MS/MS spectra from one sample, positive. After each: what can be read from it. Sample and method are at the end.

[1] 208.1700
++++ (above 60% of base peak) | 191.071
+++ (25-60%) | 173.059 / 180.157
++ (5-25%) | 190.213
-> Ion formula C13H22NO+; adduct and structure open. This scan alone may not settle the call. Some main peaks are unassigned, so the spectrum may be mixed. Retention time: 26.1 min.

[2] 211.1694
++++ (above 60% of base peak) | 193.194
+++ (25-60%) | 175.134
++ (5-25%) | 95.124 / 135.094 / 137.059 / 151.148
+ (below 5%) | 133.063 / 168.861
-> Ion formula probably C13H23O2+. Some main peaks are unassigned, so the spectrum may be mixed. Retention time: 26.4 min.

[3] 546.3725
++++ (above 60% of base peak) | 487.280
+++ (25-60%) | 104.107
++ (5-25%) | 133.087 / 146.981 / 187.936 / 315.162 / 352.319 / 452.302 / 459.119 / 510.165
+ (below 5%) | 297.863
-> By mass alone: 133.087 C6H13O3+, 104.107 C5H14NO+. Possible markers: 104.107 (choline). Retention time: 26.5 min.

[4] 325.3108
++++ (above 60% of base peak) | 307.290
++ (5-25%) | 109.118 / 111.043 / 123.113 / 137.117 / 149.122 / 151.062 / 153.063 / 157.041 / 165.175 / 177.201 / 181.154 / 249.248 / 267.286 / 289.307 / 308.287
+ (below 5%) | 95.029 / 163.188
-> Ion formula probably C21H41O2+. This scan alone may not settle the call. Some main peaks are unassigned, so the spectrum may be mixed. Retention time: 26.7 min.

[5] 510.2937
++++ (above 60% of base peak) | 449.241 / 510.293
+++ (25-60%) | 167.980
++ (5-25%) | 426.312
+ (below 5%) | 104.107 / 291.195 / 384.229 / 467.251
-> Candidate ion formulas, none certain: C27H41N3NaO5+ 0.08. By mass alone: 104.107 C5H14NO+. Retention time: 26.8 min.

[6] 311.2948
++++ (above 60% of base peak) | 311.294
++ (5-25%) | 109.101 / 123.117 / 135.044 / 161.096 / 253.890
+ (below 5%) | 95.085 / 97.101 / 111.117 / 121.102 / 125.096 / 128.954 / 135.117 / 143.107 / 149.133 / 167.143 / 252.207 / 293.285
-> Likely formula C20H38O2 ([M+H]+, ion C20H39O2+). Retention time: 27.0 min.
Peak assignments: 95.085 C7H11+ | 97.101 C7H13+ | 109.101 C8H13+ | 111.117 C8H15+ | 121.102 C9H13+ | 123.117 C9H15+ | 125.096 C8H13O+ | 135.117 C10H15+ | 143.107 C8H15O2+ | 149.133 C11H17+ | 167.143 C11H19O+ | 293.285 C20H37O+ (H2O lost) | 311.294 C20H39O2+ (precursor)

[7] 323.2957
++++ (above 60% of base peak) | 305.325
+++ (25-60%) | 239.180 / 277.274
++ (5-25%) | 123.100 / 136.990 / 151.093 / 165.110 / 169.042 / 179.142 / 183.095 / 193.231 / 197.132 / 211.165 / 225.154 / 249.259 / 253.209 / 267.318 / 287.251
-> Ion formula C21H39O2+; adduct and structure open. This scan alone may not settle the call. Some main peaks are unassigned, so the spectrum may be mixed. Retention time: 27.1 min.

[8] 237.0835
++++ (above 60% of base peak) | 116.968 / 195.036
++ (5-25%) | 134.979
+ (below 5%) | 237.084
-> Likely calcium adduct ion: CaC8H21O3S+. Retention time: 27.3 min.

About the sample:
Species: Homo sapiens
Instrument: LTQ Orbitrap Velos
Treatment: mock infection (no virus)
Method: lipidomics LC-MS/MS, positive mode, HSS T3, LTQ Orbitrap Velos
Material: primary lung fibroblasts
Time: 36 h
Dataset: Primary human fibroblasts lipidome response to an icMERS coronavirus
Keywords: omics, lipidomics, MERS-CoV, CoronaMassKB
